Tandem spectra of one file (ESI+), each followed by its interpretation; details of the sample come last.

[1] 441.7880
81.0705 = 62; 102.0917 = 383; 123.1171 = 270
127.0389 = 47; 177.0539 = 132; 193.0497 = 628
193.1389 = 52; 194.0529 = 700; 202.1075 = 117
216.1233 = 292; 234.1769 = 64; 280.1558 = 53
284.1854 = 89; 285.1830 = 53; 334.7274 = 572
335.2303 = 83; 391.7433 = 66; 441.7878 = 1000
Small ions: 127.0389 C6H7O3+, 123.1171 C9H15+, 102.0917 C5H12NO+, 81.0705 C6H9+. No formula scored well. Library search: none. Retention 254 s.

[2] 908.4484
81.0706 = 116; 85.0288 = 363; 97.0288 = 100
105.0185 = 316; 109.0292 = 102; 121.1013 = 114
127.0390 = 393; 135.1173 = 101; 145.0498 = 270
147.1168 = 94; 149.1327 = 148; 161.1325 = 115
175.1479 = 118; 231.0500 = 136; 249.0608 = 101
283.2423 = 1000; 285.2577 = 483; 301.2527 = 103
Likely formula C42H66O20 ([M+NH4]+, ion C42H70NO20+). Retention 280 s.
Peaks: m/z 301.2527 C21H33O+; m/z 285.2577 C21H33+; m/z 283.2423 C21H31+; m/z 249.0608 C9H13O8+; m/z 231.0500 C9H11O7+; m/z 175.1479 C13H19+; m/z 161.1325 C12H17+; m/z 149.1327 C11H17+; m/z 147.1168 C11H15+; m/z 145.0498 C6H9O4+; m/z 135.1173 C10H15+; m/z 127.0390 C6H7O3+; m/z 121.1013 C9H13+; m/z 109.0292 C6H5O2+; m/z 105.0185 C3H5O4+; m/z 97.0288 C5H5O2+; m/z 85.0288 C4H5O2+; m/z 81.0706 C6H9+

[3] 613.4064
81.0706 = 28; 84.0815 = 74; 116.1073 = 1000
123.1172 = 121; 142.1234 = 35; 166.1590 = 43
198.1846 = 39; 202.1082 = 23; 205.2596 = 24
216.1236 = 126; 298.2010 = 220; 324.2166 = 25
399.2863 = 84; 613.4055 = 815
Likely formula C32H56N2O9 ([M+H]+, ion C32H57N2O9+). Retention 242 s.
Peaks: m/z 613.4055 precursor; m/z 399.2863 C21H39N2O5+; m/z 298.2010 C16H28NO4+; m/z 216.1236 C10H18NO4+; m/z 166.1590 C11H20N+; m/z 123.1172 C9H15+; m/z 116.1073 C6H14NO+; m/z 84.0815 C5H10N+

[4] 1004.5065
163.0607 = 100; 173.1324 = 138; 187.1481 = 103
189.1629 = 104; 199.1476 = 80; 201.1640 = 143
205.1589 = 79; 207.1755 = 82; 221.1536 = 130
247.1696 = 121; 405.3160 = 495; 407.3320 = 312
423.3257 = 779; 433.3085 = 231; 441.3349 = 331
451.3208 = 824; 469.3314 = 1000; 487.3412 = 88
Likely formula C48H74O21 ([M+NH4]+, ion C48H78NO21+). Retention 267 s.
Peaks: m/z 487.3412 C30H47O5+; m/z 469.3314 C30H45O4+; m/z 451.3208 C30H43O3+; m/z 423.3257 C29H43O2+; m/z 407.3320 C29H43O+; m/z 405.3160 C29H41O+; m/z 247.1696 C16H23O2+; m/z 221.1536 C14H21O2+; m/z 207.1755 C14H23O+; m/z 205.1589 C14H21O+; m/z 201.1640 C15H21+; m/z 199.1476 C15H19+; m/z 187.1481 C14H19+; m/z 173.1324 C13H17+; m/z 163.0607 C6H11O5+

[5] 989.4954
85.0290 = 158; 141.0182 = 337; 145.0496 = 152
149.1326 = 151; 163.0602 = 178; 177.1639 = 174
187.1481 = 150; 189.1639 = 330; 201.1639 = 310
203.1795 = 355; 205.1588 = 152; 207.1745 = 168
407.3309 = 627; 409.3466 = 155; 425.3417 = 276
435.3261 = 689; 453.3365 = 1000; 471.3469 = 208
[M+H]+ of C48H76O21; a weak lead is CC1(C)CCC2(C(=O)OC3OC(CO)C(O)C(O)C3O)CCC3(C)C(=CCC4C5(C)CC(O)C(OC6OC(CO)C(O)C(OC7OC(C(=O)O)C(O)C(O)C7O)C6O)C(C)(CO)C5CCC43C)C2C1 or something close to it. Retention 267 s.
Peaks: m/z 471.3469 C30H47O4+; m/z 453.3365 C30H45O3+; m/z 435.3261 C30H43O2+; m/z 425.3417 C29H45O2+; m/z 409.3466 C29H45O+; m/z 407.3309 C29H43O+; m/z 207.1745 C14H23O+; m/z 205.1588 C14H21O+; m/z 203.1795 C15H23+; m/z 201.1639 C15H21+; m/z 189.1639 C14H21+; m/z 187.1481 C14H19+; m/z 177.1639 C13H21+; m/z 163.0602 C6H11O5+; m/z 149.1326 C11H17+; m/z 145.0496 C6H9O4+; m/z 141.0182 C6H5O4+; m/z 85.0290 C4H5O2+

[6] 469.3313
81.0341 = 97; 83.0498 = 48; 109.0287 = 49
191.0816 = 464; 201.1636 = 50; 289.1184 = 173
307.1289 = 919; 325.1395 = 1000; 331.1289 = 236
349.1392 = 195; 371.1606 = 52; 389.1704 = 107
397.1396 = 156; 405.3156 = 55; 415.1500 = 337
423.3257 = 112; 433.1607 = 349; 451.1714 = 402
Tentative composition C30H45O4+. Some main peaks are unassigned, so the spectrum may be mixed. Retention 267 s.

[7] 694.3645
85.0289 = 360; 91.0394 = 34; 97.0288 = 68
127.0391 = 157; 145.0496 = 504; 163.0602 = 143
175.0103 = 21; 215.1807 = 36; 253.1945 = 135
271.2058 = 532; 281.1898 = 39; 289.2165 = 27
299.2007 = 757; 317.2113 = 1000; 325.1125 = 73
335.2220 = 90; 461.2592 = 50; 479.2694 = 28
Likely formula C32H52O15 ([M+NH4]+, ion C32H56NO15+). Retention 267 s.
Peaks: m/z 461.2592 C19H41O12+; m/z 335.2220 C20H31O4+; m/z 325.1125 C12H21O10+; m/z 317.2113 C20H29O3+; m/z 299.2007 C20H27O2+; m/z 271.2058 C19H27O+; m/z 253.1945 C19H25+; m/z 163.0602 C6H11O5+; m/z 145.0496 C6H9O4+; m/z 127.0391 C6H7O3+; m/z 97.0288 C5H5O2+; m/z 85.0289 C4H5O2+

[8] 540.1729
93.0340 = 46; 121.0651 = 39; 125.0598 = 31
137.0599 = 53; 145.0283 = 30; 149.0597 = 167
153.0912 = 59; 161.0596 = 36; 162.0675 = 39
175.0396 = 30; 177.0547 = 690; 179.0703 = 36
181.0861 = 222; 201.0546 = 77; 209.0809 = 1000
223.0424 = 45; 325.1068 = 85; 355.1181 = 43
Formula candidates: C24H30NO13+ (97% of fragment height). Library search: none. Retention 252 s.

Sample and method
Species named by the depositors: Viridiplantae
Instrument: Orbitrap Fusion
Setting: botanical garden, adult live plants
Dataset: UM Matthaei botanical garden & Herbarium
Tags: Plant peptides
MassIVE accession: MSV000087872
